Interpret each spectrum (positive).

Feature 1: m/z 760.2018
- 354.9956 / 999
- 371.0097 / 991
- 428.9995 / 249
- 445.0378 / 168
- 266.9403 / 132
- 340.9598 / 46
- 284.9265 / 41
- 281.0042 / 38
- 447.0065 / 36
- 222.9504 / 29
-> Reads as siloxane background ion. A better scan would help confirm this. Confidence 0.93. Retention time: 17.7 min.

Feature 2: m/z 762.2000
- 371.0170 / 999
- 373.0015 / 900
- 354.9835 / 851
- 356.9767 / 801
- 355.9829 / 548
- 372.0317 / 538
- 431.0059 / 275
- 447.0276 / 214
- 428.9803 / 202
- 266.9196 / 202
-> Reads as siloxane background ion. A better scan would help confirm this. Confidence 0.93. Retention time: 17.7 min.

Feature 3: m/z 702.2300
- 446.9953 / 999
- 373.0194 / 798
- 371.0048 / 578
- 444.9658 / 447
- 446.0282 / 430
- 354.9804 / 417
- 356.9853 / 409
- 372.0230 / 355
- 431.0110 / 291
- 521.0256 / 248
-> Reads as siloxane background ion. A better scan would help confirm this. Confidence 0.93. Retention time: 18.0 min.

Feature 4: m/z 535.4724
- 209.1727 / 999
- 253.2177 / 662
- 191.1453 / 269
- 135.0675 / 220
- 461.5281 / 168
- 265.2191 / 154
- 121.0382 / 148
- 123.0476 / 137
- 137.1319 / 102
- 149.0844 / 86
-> Best ion formula, uncertain: C34H63O4+. A better scan would help confirm this. Some main peaks are unassigned, so the spectrum may be mixed. Retention time: 18.0 min.

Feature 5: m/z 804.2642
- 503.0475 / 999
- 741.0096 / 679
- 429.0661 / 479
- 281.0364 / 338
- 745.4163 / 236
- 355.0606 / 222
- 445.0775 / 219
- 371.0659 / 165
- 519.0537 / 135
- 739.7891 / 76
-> Reads as siloxane background ion. A better scan would help confirm this. Confidence 0.93. Retention time: 18.0 min.

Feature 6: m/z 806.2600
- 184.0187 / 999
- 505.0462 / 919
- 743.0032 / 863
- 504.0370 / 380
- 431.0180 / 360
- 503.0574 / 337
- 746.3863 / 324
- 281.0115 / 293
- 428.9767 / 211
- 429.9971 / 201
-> Reads as siloxane background ion. A better scan would help confirm this. Confidence 0.93. Retention time: 18.0 min.

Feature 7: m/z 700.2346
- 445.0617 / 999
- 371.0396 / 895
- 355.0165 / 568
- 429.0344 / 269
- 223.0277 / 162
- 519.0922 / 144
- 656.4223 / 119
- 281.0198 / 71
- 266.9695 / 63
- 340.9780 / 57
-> Reads as siloxane background ion. A better scan would help confirm this. Confidence 0.93. Retention time: 18.1 min.

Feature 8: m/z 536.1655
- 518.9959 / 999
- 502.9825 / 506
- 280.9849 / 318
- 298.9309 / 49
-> Reads as siloxane background ion. A better scan would help confirm this. Confidence 0.93. Retention time: 18.3 min.

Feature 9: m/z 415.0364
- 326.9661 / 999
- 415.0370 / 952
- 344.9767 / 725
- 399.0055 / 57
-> Reads as inorganic or metal-containing ion. Confidence 0.80. Retention time: 18.3 min.

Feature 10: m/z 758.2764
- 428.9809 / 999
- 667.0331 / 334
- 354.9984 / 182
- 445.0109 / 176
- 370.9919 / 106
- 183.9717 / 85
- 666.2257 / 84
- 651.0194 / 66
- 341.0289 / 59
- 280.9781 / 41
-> Reads as siloxane background ion. A better scan would help confirm this. Confidence 0.93. Retention time: 18.4 min.

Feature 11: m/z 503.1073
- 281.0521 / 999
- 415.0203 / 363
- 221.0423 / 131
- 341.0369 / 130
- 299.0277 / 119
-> Reads as siloxane background ion. A better scan would help confirm this. Confidence 0.93. Retention time: 18.4 min.

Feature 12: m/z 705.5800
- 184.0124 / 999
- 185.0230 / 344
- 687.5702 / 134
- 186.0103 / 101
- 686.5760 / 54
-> Best ion formula, uncertain: C40H82O7P+. A better scan would help confirm this. Confidence 0.72. Retention time: 18.4 min.
Fragment ions: 687.5702 C40H80O6P+ (loss of H2O)

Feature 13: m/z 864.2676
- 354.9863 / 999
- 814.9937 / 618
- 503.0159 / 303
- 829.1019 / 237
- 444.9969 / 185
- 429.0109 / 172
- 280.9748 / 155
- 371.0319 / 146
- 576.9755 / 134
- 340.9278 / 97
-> Reads as siloxane background ion. A better scan would help confirm this. Confidence 0.93. Retention time: 18.7 min.

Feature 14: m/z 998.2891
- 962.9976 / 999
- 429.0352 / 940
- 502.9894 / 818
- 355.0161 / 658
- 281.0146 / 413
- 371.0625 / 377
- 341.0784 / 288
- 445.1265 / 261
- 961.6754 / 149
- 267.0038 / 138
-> Reads as siloxane background ion. A better scan would help confirm this. Confidence 0.93. Retention time: 18.7 min.

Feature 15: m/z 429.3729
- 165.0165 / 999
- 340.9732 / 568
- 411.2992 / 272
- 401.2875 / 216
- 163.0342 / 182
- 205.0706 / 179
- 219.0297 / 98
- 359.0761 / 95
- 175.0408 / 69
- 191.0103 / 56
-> The ion is C29H49O2+. A better scan would help confirm this. Some main peaks are unassigned, so the spectrum may be mixed. Retention time: 18.9 min.

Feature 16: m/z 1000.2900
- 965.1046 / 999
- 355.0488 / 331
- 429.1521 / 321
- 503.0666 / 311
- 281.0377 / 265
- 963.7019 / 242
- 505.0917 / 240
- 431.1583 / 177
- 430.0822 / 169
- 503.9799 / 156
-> Reads as siloxane background ion. A better scan would help confirm this. Confidence 0.93. Retention time: 18.9 min.

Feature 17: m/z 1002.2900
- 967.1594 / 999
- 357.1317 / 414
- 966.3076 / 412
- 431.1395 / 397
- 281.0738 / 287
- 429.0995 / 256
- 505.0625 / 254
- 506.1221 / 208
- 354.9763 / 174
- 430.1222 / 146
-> Reads as siloxane background ion. A better scan would help confirm this. Confidence 0.93. Retention time: 18.9 min.

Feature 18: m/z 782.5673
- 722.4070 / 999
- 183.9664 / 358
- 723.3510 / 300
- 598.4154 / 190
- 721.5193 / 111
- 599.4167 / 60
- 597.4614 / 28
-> Best ion formula, uncertain: C44H81NO8P+. Some main peaks are unassigned, so the spectrum may be mixed. Retention time: 19.0 min.

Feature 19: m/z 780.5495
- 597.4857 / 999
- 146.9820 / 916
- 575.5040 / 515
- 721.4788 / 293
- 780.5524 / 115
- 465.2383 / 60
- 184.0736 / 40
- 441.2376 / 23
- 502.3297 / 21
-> Likely formula C42H80NO8P ([M+Na]+, ion C42H80NNaO8P+). Confidence 0.83. Retention time: 19.0 min.
Fragment ions: 780.5524 C42H80NNaO8P+ precursor; 721.4788 C39H71NaO8P+ (loss of C3H9N); 465.2383 C23H39NaO6P+; 146.9820 C2H5NaO4P+

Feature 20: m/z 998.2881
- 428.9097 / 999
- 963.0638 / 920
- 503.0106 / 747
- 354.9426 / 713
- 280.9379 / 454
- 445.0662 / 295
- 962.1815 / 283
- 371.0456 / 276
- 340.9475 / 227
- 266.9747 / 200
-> Reads as siloxane background ion. A better scan would help confirm this. Confidence 0.93. Retention time: 19.1 min.

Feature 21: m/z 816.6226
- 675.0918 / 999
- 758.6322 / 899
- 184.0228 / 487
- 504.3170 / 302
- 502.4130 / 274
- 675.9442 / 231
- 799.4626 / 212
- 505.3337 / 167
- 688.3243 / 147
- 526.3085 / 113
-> Best ion formula, uncertain: C44H87N3O8P+. Another ion of the same compound would help confirm this. Retention time: 19.2 min.

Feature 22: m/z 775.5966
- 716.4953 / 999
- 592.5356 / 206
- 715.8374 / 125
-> Best ion formula, uncertain: C42H84N2O8P+. Some main peaks are unassigned, so the spectrum may be mixed. Retention time: 19.4 min.

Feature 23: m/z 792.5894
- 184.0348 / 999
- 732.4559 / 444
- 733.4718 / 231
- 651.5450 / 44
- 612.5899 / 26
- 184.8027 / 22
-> Best ion formula, uncertain: C46H83NO7P+. Retention time: 19.5 min.

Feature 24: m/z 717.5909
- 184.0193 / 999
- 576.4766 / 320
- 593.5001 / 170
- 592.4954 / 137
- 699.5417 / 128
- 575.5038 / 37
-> Best ion formula, uncertain: C40H82N2O6P+. A better scan would help confirm this. Retention time: 19.5 min.

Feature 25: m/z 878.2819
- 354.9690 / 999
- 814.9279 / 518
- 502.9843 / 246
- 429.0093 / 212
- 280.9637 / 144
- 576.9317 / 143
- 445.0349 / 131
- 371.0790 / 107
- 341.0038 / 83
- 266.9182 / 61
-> Reads as siloxane background ion. A better scan would help confirm this. Confidence 0.93. Retention time: 19.5 min.

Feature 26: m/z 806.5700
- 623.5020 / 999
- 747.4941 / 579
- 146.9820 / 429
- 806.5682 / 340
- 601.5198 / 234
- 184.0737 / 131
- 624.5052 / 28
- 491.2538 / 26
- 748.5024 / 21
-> Probably PC 36:3, C44H82NO8P, as [M+Na]+. Confidence 0.84. Retention time: 19.5 min.
Fragment ions: 806.5682 C44H82NNaO8P+ precursor; 747.4941 C41H73NaO8P+ (loss of C3H9N); 146.9820 C2H5NaO4P+

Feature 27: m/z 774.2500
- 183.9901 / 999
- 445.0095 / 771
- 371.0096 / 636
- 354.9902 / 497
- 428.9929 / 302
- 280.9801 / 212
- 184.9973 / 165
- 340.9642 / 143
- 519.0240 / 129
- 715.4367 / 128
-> Reads as siloxane background ion. A better scan would help confirm this. Confidence 0.89. Retention time: 19.6 min.

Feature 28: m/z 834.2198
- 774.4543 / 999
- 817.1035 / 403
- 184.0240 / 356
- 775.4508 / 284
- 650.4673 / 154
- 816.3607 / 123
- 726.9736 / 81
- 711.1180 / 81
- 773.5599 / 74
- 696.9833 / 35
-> Reads as siloxane background ion. A better scan would help confirm this. Confidence 0.93. Retention time: 19.7 min.

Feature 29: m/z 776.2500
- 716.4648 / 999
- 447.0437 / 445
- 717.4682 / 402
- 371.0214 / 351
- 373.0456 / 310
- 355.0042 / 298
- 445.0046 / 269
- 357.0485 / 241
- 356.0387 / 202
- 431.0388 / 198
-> Reads as siloxane background ion. A better scan would help confirm this. Confidence 0.93. Retention time: 19.7 min.

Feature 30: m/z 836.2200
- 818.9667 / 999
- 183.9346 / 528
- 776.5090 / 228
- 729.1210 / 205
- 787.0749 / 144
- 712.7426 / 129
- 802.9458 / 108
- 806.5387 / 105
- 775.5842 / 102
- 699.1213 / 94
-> Reads as siloxane background ion. A better scan would help confirm this. Confidence 0.93. Retention time: 19.7 min.

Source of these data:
Source: Homo sapiens
Acquired on: LTQ Velos ETD
Study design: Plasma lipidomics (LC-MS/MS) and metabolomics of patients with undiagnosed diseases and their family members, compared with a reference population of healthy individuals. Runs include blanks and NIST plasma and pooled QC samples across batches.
Method: LC-MS/MS lipidomics, positive mode
Clinical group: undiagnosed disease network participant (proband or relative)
Material: blood plasma
Title: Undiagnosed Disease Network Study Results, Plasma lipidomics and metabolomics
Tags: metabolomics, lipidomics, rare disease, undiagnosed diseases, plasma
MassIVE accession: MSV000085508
